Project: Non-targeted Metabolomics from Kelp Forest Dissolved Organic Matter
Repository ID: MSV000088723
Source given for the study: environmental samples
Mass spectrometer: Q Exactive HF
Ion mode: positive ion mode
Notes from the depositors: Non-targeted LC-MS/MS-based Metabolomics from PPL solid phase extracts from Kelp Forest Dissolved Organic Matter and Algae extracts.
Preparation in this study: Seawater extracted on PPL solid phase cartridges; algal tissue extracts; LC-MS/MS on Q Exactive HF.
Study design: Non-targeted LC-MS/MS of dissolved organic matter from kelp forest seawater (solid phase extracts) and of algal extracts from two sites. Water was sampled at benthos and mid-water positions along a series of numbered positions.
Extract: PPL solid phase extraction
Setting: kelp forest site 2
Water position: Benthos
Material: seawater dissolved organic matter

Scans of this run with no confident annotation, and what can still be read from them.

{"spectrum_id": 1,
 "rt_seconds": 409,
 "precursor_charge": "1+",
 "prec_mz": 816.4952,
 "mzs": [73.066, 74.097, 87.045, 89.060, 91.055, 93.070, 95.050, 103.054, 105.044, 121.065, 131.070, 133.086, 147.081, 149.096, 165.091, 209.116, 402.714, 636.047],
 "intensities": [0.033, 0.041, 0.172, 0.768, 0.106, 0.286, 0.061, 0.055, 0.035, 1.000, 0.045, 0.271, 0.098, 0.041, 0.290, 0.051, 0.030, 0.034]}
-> Likely formula C38H70O17 ([M+NH4]+, ion C38H74NO17+). Estimated probability 0.76.
Candidates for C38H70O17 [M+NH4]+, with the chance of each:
  OCCOCCOCCOCCOCCOCCOCCOCCOCCOCCOCCOCCOCCOCCOCCOCCOc1ccccc1 (in silico): 0.21
  none of these: 0.79
Annotated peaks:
  87.045: C4H7O2+
  89.060: C4H9O2+
  91.055: C7H7+
  93.070: C7H9+
  95.050: C6H7O+
  103.054: C8H7+
  121.065: C8H9O+
  131.070: C6H11O3+
  133.086: C6H13O3+
  147.081: C10H11O+
  149.096: C10H13O+
  165.091: C10H13O2+

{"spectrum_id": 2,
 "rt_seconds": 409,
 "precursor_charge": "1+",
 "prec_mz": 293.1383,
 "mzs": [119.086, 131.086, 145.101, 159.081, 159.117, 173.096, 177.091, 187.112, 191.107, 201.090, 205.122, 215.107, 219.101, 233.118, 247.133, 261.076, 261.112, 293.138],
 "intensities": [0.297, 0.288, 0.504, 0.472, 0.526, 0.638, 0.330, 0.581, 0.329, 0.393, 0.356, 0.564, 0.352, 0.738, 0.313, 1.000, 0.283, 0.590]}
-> Composition C16H21O5+; not identified further. Estimated probability 1.00.
Annotated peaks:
  119.086: C9H11+
  131.086: C10H11+
  145.101: C11H13+
  159.081: C11H11O+
  159.117: C12H15+
  173.096: C12H13O+
  177.091: C11H13O2+
  187.112: C13H15O+
  191.107: C12H15O2+
  205.122: C13H17O2+
  215.107: C14H15O2+
  219.101: C13H15O3+
  233.118: C14H17O3+
  247.133: C15H19O3+
  261.112: C15H17O4+
  293.138: C16H21O5+ (precursor)

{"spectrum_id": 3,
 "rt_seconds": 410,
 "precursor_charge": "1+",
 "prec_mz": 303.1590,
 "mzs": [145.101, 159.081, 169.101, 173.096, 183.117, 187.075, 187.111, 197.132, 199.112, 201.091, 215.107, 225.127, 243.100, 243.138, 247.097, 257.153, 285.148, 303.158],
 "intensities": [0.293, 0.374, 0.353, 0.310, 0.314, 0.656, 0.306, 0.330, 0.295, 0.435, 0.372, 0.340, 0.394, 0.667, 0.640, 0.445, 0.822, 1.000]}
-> Composition C18H23O4+; not identified further. Estimated probability 1.00.
Annotated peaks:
  145.101: C11H13+
  159.081: C11H11O+
  169.101: C13H13+
  173.096: C12H13O+
  183.117: C14H15+
  187.075: C12H11O2+
  187.111: C13H15O+
  197.132: C15H17+
  199.112: C14H15O+
  201.091: C13H13O2+
  215.107: C14H15O2+
  247.097: C14H15O4+
  303.158: C18H23O4+ (precursor)

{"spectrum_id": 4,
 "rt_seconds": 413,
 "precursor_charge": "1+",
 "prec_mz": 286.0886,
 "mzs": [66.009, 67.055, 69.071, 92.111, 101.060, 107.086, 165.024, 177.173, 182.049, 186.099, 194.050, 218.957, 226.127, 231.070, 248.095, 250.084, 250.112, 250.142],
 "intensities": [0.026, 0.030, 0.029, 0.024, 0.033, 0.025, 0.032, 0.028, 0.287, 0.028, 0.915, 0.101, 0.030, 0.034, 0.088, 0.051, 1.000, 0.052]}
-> Likely formula C11H16ClN5S ([M+H]+, ion C11H17ClN5S+). Estimated probability 0.73.
Annotated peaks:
  182.049: C6H8N5S+
  194.050: C7H8N5S+
  250.112: C11H16N5S+

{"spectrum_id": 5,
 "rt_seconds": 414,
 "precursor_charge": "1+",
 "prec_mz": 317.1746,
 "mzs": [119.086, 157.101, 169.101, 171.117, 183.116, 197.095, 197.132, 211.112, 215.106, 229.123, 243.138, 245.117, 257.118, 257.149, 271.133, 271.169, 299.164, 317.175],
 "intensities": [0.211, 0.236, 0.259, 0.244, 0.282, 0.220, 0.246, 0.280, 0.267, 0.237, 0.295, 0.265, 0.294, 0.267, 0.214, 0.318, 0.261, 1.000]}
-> Composition C19H25O4+; not identified further. Estimated probability 1.00.
Annotated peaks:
  119.086: C9H11+
  157.101: C12H13+
  169.101: C13H13+
  171.117: C13H15+
  197.132: C15H17+
  211.112: C15H15O+
  215.106: C14H15O2+
  229.123: C15H17O2+
  243.138: C16H19O2+
  245.117: C15H17O3+
  257.118: C16H17O3+
  271.133: C17H19O3+
  317.175: C19H25O4+ (precursor)

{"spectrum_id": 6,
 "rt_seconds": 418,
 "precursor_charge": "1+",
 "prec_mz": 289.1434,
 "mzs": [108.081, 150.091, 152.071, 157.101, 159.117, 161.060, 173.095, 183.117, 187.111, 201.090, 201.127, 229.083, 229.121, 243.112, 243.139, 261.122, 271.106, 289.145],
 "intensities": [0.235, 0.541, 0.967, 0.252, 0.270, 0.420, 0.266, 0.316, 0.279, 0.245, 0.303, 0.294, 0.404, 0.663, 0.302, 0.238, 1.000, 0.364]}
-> Ion formula probably C17H21O4+.

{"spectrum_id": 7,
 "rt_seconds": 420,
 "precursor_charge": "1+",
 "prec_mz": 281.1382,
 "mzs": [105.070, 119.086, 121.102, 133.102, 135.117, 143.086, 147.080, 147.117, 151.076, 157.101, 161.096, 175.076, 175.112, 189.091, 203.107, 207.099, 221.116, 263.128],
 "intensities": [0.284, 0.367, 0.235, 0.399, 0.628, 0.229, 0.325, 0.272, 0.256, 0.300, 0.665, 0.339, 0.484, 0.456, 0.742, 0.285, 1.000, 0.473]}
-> Likely formula C15H20O5 ([M+H]+, ion C15H21O5+). A better scan would help confirm this. Estimated probability 0.81.
Annotated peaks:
  105.070: C8H9+
  119.086: C9H11+
  121.102: C9H13+
  133.102: C10H13+
  135.117: C10H15+
  143.086: C11H11+
  147.080: C10H11O+
  147.117: C11H15+
  151.076: C9H11O2+
  157.101: C12H13+
  161.096: C11H13O+
  175.076: C11H11O2+
  175.112: C12H15O+
  189.091: C12H13O2+
  203.107: C13H15O2+
  263.128: C15H19O4+

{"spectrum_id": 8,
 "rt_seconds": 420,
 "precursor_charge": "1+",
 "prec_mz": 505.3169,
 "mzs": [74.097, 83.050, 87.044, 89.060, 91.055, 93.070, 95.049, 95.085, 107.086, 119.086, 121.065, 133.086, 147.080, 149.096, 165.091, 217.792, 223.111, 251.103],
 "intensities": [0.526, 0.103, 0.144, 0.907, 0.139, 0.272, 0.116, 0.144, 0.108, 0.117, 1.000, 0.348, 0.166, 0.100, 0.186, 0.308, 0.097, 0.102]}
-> Small ions: 149.096 C10H13O+, 133.086 C6H13O3+, 121.065 C8H9O+, 119.086 C9H11+, 107.086 C8H11+, 95.085 C7H11+, 95.049 C6H7O+, 93.070 C7H9+, 91.055 C7H7+, 89.060 C4H9O2+, 87.044 C4H7O2+, 83.050 C5H7O+, 74.097 C4H12N+. Often a marker: 133.086 (polyethylene glycol unit), 89.060 (polyethylene glycol unit); isomers are possible. No confident formula. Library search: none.

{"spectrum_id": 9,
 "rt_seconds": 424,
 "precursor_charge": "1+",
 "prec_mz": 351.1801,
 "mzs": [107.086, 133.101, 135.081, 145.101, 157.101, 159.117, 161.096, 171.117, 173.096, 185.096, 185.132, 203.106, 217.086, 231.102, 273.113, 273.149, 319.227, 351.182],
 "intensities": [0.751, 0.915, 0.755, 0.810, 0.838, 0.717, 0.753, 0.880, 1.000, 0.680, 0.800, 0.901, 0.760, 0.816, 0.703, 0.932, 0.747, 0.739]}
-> Likely formula C19H26O6 ([M+H]+, ion C19H27O6+). Estimated probability 0.83.
Annotated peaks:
  107.086: C8H11+
  133.101: C10H13+
  135.081: C9H11O+
  145.101: C11H13+
  157.101: C12H13+
  159.117: C12H15+
  161.096: C11H13O+
  171.117: C13H15+
  173.096: C12H13O+
  185.096: C13H13O+
  185.132: C14H17+
  203.106: C13H15O2+
  217.086: C13H13O3+
  231.102: C14H15O3+
  273.113: C16H17O4+
  273.149: C17H21O3+
  351.182: C19H27O6+ (precursor)

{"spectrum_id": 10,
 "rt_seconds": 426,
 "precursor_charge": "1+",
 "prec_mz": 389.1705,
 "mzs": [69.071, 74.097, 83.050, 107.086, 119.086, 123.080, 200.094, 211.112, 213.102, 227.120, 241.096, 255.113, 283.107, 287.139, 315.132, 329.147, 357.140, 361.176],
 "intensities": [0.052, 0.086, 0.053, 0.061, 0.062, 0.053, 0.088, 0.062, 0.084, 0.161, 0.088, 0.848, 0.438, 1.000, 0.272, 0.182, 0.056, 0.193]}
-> Likely formula C20H24N2O6 ([M+H]+, ion C20H25N2O6+). Estimated probability 0.88.
Annotated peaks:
  69.071: C5H9+
  74.097: C4H12N+
  83.050: C5H7O+
  107.086: C8H11+
  119.086: C9H11+
  123.080: C8H11O+
  211.112: C15H15O+
  213.102: C13H13N2O+
  255.113: C15H15N2O2+
  287.139: C16H19N2O3+
  361.176: C19H25N2O5+

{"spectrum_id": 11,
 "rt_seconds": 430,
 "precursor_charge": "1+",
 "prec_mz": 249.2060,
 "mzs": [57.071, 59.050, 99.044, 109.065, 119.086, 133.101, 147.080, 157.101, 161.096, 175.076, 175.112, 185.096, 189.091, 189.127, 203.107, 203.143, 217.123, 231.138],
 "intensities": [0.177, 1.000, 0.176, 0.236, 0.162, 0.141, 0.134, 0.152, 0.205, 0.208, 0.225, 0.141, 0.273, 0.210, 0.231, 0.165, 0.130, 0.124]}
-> Composition C13H29O4+; not identified further. A better scan would help confirm this.

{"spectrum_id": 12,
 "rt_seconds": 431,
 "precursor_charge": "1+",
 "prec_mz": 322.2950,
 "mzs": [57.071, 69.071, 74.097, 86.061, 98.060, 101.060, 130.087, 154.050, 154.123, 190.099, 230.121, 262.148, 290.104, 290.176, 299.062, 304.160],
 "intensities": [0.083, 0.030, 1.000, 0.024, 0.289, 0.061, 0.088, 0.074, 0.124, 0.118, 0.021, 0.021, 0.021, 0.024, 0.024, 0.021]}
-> Small ions: 101.060 C5H9O2+, 98.060 C5H8NO+, 74.097 C4H12N+. No confident formula. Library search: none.

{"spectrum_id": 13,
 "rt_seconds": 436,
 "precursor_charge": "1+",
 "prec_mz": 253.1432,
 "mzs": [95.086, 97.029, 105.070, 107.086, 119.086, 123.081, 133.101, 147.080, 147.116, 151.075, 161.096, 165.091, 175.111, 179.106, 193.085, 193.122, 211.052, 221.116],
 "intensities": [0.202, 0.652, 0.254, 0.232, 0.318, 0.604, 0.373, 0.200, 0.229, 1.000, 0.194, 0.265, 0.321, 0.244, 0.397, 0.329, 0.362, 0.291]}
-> Likely formula C14H20O4 ([M+H]+, ion C14H21O4+). Estimated probability 0.83.
Annotated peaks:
  95.086: C7H11+
  97.029: C5H5O2+
  105.070: C8H9+
  107.086: C8H11+
  119.086: C9H11+
  123.081: C8H11O+
  133.101: C10H13+
  147.080: C10H11O+
  147.116: C11H15+
  151.075: C9H11O2+
  161.096: C11H13O+
  165.091: C10H13O2+
  175.111: C12H15O+
  179.106: C11H15O2+
  193.122: C12H17O2+

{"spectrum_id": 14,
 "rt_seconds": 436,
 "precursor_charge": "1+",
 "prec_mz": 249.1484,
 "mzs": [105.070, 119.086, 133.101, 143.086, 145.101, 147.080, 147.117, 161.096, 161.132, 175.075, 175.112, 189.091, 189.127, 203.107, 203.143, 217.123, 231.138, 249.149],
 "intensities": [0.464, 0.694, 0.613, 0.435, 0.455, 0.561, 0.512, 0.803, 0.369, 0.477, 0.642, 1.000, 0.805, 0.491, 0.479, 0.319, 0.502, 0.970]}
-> Likely formula C15H20O3 ([M+H]+, ion C15H21O3+). Estimated probability 0.83.
Annotated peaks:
  105.070: C8H9+
  119.086: C9H11+
  133.101: C10H13+
  143.086: C11H11+
  145.101: C11H13+
  147.080: C10H11O+
  147.117: C11H15+
  161.096: C11H13O+
  161.132: C12H17+
  175.075: C11H11O2+
  175.112: C12H15O+
  189.091: C12H13O2+
  189.127: C13H17O+
  203.107: C13H15O2+
  203.143: C14H19O+
  217.123: C14H17O2+
  231.138: C15H19O2+
  249.149: C15H21O3+ (precursor)

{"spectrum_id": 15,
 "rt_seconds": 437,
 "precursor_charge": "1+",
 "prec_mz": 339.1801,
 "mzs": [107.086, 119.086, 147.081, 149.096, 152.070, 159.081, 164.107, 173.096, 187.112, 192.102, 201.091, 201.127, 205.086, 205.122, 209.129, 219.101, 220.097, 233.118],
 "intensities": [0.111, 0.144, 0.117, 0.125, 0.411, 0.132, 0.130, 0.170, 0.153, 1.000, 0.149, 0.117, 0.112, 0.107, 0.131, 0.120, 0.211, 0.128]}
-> Ion formula probably C18H27O6+.

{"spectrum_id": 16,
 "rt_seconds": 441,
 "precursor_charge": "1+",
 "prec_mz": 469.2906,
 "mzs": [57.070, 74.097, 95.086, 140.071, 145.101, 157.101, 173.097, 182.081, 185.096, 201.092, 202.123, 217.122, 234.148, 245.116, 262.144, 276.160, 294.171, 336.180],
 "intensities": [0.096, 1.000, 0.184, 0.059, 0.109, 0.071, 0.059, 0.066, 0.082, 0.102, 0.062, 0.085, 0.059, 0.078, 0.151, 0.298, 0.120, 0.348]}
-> Candidate ion formulas, none certain: C24H41N2O7+ (82% of fragment height). Under C24H41N2O7+: assigned ions: 336.180 C18H26NO5+, 294.171 C16H24NO4+, 276.160 C16H22NO3+, 262.144 C15H20NO3+, 217.122 C14H17O2+, 202.123 C13H16NO+, 201.092 C13H13O2+, 185.096 C13H13O+, 182.081 C9H12NO3+, 173.097 C12H13O+, 157.101 C12H13+, 145.101 C11H13+, 140.071 C7H10NO2+, 95.086 C7H11+, 74.097 C4H12N+, 57.070 C4H9+. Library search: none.

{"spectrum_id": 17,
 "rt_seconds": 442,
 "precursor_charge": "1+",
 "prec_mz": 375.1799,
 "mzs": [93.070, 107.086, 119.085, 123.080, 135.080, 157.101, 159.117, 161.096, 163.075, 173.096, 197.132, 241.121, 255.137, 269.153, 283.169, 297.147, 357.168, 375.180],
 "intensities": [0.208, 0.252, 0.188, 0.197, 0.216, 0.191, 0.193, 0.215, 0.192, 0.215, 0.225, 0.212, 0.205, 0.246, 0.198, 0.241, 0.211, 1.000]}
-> Likely formula C21H26O6 ([M+H]+, ion C21H27O6+). Estimated probability 0.83.
Candidates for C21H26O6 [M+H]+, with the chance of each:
  Picrasin b, COC1=C(C)C2CC(=O)OC3CC4C(C)=CC(O)C(=O)C4(C)C(C1=O)C32C: 0.23
  COC1=CC(C)C2CC3OC(=O)CC4C(C)=C(O)C(=O)C(C2(C)C1=O)C34C: 0.03
  COC1=CC(C)C2CC3OC(=O)CC4C(C)=C(OC)C(=O)C(C34)C2(C)C1=O: 0.03
  none of these: 0.71
Annotated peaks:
  93.070: C7H9+
  107.086: C8H11+
  119.085: C9H11+
  123.080: C8H11O+
  135.080: C9H11O+
  157.101: C12H13+
  159.117: C12H15+
  161.096: C11H13O+
  163.075: C10H11O2+
  173.096: C12H13O+
  197.132: C15H17+
  283.169: C19H23O2+
  375.180: C21H27O6+ (precursor)

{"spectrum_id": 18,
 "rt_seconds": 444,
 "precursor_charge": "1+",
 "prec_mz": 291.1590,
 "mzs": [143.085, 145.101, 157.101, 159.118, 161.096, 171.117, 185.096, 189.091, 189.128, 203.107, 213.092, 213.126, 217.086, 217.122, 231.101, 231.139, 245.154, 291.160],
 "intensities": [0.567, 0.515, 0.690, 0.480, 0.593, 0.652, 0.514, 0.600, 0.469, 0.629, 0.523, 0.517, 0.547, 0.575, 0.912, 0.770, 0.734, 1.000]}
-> Composition C17H23O4+; not identified further. Estimated probability 1.00.
Annotated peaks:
  143.085: C11H11+
  145.101: C11H13+
  157.101: C12H13+
  159.118: C12H15+
  161.096: C11H13O+
  171.117: C13H15+
  185.096: C13H13O+
  189.091: C12H13O2+
  189.128: C13H17O+
  203.107: C13H15O2+
  213.092: C14H13O2+
  217.086: C13H13O3+
  231.139: C15H19O2+
  245.154: C16H21O2+
  291.160: C17H23O4+ (precursor)

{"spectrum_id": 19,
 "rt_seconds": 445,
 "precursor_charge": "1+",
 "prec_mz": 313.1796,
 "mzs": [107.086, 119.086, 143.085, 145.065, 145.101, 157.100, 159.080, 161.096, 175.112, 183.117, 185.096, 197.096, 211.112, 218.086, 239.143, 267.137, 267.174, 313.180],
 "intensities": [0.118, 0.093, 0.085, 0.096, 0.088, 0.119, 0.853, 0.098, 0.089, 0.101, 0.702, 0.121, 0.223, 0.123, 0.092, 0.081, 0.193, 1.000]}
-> Likely formula C20H24O3 ([M+H]+, ion C20H25O3+). Class: Prenol lipids. Estimated probability 0.76.
Candidates, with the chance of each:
  C=C(C)c1ccc2c(c1)C(=O)CC1C(C)(C(=O)O)CCCC21C as [M+H]+ (in silico): 0.09
  15-Hydroxy-7-oxodehydroabietic acid, CC(C)(O)c1ccc2c(c1)C(=O)CC1C(C)(C(=O)O)CCCC21C as [M+H-H2O]+: 0.08
  none of these: 0.83
Annotated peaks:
  107.086: C8H11+
  119.086: C9H11+
  143.085: C11H11+
  145.065: C10H9O+
  145.101: C11H13+
  159.080: C11H11O+
  161.096: C11H13O+
  175.112: C12H15O+
  183.117: C14H15+
  185.096: C13H13O+
  197.096: C14H13O+
  211.112: C15H15O+
  239.143: C17H19O+
  313.180: C20H25O3+ (precursor)

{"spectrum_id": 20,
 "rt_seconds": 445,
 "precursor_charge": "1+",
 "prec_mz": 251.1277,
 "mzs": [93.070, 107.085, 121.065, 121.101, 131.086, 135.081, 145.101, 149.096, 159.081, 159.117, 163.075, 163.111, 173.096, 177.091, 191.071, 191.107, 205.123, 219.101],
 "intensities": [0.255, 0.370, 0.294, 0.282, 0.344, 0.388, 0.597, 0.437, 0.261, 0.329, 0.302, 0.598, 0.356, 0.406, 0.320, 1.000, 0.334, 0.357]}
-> Likely formula C14H18O4 ([M+H]+, ion C14H19O4+). Estimated probability 0.84.
Annotated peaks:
  93.070: C7H9+
  107.085: C8H11+
  121.065: C8H9O+
  121.101: C9H13+
  131.086: C10H11+
  135.081: C9H11O+
  145.101: C11H13+
  149.096: C10H13O+
  159.081: C11H11O+
  159.117: C12H15+
  163.075: C10H11O2+
  163.111: C11H15O+
  173.096: C12H13O+
  177.091: C11H13O2+
  191.071: C11H11O3+
  191.107: C12H15O2+
  205.123: C13H17O2+

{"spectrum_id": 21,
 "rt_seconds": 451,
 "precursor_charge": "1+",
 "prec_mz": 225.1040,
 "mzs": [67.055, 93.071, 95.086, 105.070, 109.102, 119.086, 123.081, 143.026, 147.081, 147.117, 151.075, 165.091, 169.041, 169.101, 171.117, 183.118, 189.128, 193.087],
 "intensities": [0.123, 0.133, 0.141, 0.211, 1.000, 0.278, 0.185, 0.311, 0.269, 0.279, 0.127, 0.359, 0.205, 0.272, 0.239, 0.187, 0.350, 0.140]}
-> Likely formula C13H17ClO ([M+H]+, ion C13H18ClO+). Estimated probability 0.73.
Annotated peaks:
  67.055: C5H7+
  93.071: C7H9+
  95.086: C7H11+
  105.070: C8H9+
  109.102: C8H13+
  119.086: C9H11+
  123.081: C8H11O+
  143.026: C7H8ClO+
  147.081: C10H11O+
  147.117: C11H15+
  169.041: C9H10ClO+
  171.117: C13H15+
  189.128: C13H17O+

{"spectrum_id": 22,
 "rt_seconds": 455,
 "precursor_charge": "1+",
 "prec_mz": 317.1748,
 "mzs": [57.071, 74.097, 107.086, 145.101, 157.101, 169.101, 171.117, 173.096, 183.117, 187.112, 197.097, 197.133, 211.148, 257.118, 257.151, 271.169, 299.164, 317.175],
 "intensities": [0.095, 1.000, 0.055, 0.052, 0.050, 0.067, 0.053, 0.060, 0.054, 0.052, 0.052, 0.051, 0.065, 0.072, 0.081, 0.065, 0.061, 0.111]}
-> Composition C19H25O4+; not identified further. Some main peaks are unassigned, so the spectrum may be mixed.

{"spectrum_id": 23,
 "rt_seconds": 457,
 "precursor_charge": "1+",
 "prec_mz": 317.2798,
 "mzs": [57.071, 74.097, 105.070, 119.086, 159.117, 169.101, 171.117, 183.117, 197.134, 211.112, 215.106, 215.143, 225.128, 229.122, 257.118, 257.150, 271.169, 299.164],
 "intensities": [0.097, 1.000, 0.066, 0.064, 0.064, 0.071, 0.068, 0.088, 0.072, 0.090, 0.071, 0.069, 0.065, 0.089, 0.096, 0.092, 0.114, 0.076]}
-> Small ions: 105.070 C8H9+, 74.097 C4H12N+. Candidate ion formulas, none certain: C17H37N2O3+ (36% of fragment height). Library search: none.

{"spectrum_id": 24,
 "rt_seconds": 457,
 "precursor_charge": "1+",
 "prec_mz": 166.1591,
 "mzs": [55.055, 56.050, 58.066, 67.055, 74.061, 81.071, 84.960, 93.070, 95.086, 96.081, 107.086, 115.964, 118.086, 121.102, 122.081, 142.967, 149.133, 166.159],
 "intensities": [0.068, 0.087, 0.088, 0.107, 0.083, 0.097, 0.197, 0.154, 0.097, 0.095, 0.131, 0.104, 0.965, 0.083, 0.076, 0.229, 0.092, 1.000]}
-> Ion formula probably C11H20N+. May be an in-source fragment.

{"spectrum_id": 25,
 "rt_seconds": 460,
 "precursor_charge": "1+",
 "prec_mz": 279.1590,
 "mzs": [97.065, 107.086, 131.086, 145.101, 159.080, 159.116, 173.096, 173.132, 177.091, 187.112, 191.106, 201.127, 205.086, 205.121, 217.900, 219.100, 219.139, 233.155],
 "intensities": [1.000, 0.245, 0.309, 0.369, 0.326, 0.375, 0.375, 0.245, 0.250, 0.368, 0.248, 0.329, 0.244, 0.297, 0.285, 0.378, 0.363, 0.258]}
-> Likely formula C16H22O4 ([M+H]+, ion C16H23O4+). Estimated probability 0.83.
Annotated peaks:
  97.065: C6H9O+
  107.086: C8H11+
  131.086: C10H11+
  145.101: C11H13+
  159.080: C11H11O+
  159.116: C12H15+
  173.096: C12H13O+
  173.132: C13H17+
  177.091: C11H13O2+
  187.112: C13H15O+
  191.106: C12H15O2+
  205.086: C12H13O3+
  219.139: C14H19O2+
  233.155: C15H21O2+
